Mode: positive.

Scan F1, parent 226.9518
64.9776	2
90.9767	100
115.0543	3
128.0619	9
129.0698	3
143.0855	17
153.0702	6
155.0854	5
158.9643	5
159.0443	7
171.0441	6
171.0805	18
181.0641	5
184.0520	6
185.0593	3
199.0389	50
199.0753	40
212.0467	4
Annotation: No confident match or formula. Retention time: 14.6 min.

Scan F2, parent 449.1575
55.0547	7	C4H7+
83.0493	100	C5H7O+
227.0704	17	C14H11O3+
245.0809	3
251.0683	4
281.1182	3
327.1222	7	C19H19O5+
349.1033	9	C19H18NaO5+
449.1568	24	C24H26NaO7+ precursor
Annotation: [M+Na]+ of C24H26O7; a weak lead is Calipteryxin, CC=C(C)C(=O)OC1C(OC(=O)C=C(C)C)c2c(ccc3ccc(=O)oc23)OC1(C)C or something close to it. Retention time: 13.4 min.
Structure candidates for C24H26O7 [M+Na]+, most likely first: CC=C(C)C(=O)OC1c2c(ccc3ccc(=O)oc23)OC(C)(C)C1OC(=O)C(C)=CC 0.17; CC(C)=CC(=O)OC1c2c(ccc3ccc(=O)oc23)OC(C)(C)C1OC(=O)C=C(C)C 0.13; Calipteryxin, CC=C(C)C(=O)OC1C(OC(=O)C=C(C)C)c2c(ccc3ccc(=O)oc23)OC1(C)C 0.10; Decursidin, CC(C)=CC(=O)OC1c2cc3ccc(=O)oc3cc2OC(C)(C)C1OC(=O)C=C(C)C 0.04; CCC=CC(=O)OC1c2c(ccc3ccc(=O)oc23)OC(C)(C)C1OC(=O)C=CCC 0.04; something else 0.52

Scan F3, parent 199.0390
115.0541	4	C9H7+
128.0620	7
143.0494	2
143.0855	6
153.0700	1
155.0856	2
156.0572	1
158.0602	1
171.0441	50	C11H7O2+
171.0801	6
176.0704	3
184.0517	4
199.0389	100	C12H7O3+ precursor
Annotation: Ion formula probably C12H7O3+. Retention time: 14.6 min.
Structure candidates for C12H6O3 [M+H]+, most likely first: Naphtho[1,2-b]furan-4,5-dione, O=C1C(=O)c2ccoc2-c2ccccc21 0.07; dibenzofuran-1,2-dione, O=C1C=Cc2oc3ccccc3c2C1=O 0.06; benzo[e][1]benzofuran-4,5-dione, O=C1C(=O)c2occc2-c2ccccc21 0.05; 1,8-Naphthalic anhydride, O=C1OC(=O)c2cccc3cccc1c23 0.04; benzo[f][1]benzofuran-2,3-dione, O=C1Oc2cc3ccccc3cc2C1=O 0.03; something else 0.75

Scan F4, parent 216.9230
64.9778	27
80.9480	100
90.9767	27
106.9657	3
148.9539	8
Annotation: Likely inorganic or metal-containing ion. Retention time: 19.3 min.

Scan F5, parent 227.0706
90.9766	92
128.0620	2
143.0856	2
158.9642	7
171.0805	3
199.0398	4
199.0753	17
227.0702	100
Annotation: The ion is C14H11O3+. Retention time: 13.4 min.

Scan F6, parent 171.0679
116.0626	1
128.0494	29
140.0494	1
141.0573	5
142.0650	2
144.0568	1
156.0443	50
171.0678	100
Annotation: Likely calcium adduct ion: CaC5H13N3O+. Retention time: 2.2 min.

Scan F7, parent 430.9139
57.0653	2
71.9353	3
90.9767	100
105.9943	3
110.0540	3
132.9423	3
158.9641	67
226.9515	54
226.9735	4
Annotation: Likely salt cluster ion: C6H6O12Na7+. Retention time: 19.3 min.

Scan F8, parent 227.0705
90.9767	17
115.0542	1
128.0620	3	C10H8+•
129.0699	1	C10H9+
143.0855	5	C11H11+
153.0697	2	C12H9+
155.0856	2	C12H11+
158.9634	1
159.0440	3	C10H7O2+
171.0444	2	C11H7O2+
171.0805	6	C12H11O+
181.0645	2	C13H9O+
184.0522	2	C12H8O2+•
185.0598	1	C12H9O2+
199.0389	16	C12H7O3+
199.0753	12	C13H11O2+
212.0465	1
227.0704	100	C14H11O3+ precursor
Annotation: The ion is C14H11O3+. Retention time: 14.6 min.
Structure candidates, most likely first: 8-(2-hydroxypropan-2-yl)furo[2,3-h]chromen-2-one, CC(C)(O)c1cc2c(ccc3ccc(=O)oc32)o1 as [M+H-H2O]+ 0.04; 9-prop-2-enylfuro[3,2-g]chromen-7-one, C=CCc1c2occc2cc2ccc(=O)oc12 as [M+H]+ 0.04; Oroselone, C=C(C)c1cc2c(ccc3ccc(=O)oc32)o1 as [M+H]+ 0.03; something else 0.89

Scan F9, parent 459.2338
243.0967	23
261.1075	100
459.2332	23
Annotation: Ranked ion formulas (unconfirmed): C21H35N2O9+ (78% of fragment height). Retention time: 8.6 min.

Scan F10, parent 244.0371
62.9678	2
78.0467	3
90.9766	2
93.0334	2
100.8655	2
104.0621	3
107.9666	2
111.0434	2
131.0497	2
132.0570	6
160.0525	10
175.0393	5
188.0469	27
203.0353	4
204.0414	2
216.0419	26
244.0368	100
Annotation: Likely calcium adduct ion: CaC8H11N3O2Na+. Retention time: 8.0 min.

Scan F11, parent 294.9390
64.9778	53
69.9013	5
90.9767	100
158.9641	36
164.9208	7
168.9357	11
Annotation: Likely inorganic or metal-containing ion. Retention time: 19.3 min.

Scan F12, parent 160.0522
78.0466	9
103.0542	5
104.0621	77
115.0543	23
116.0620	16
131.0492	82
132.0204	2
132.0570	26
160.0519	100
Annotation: Precursor loses CO to 132.0570, CO2 to 116.0620. Fragments with one fitting formula: 115.0543 C9H7+, 103.0542 C8H7+. Retention time: 5.2 min.

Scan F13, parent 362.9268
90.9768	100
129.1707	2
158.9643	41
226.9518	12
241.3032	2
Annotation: Likely salt cluster ion: C5H5O10Na6+. Retention time: 18.7 min.

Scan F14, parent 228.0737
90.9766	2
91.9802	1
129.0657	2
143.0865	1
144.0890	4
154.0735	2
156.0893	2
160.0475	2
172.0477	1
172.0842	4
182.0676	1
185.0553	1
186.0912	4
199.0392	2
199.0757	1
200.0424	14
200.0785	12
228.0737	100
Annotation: The ion is C14H11O3+. What was isolated is the M+1 isotope of that ion. Retention time: 14.6 min.

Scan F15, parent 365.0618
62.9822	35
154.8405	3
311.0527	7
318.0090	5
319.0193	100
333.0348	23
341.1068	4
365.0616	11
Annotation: Precursor loses CH4O to 333.0348, C2H6O to 319.0193. Retention time: 7.1 min.

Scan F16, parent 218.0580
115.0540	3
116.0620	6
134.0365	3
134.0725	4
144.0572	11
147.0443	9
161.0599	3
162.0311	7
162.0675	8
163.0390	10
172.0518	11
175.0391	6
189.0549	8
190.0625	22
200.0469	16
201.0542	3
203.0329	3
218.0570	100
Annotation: Likely calcium adduct ion: CaC6H14N2O4+. Retention time: 11.8 min.

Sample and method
Instrument: Q Exactive
Study design: Benchmarking dataset of NIH natural product library plates pooled and run on a Q Exactive. Runs vary in in-source fragmentation energy and MS2 collision energy. No biological groups are compared.
Method: ddMS2 collision energy 75 eV with in-source fragmentation
Run type: standard
Material: NIH natural products library pooled plates 8, 10, 18, 20, 28
Data set: IIN - Benchmarking dataset - NIH Natural Products - Dilutions and in-source fragmentation experiments
Accession: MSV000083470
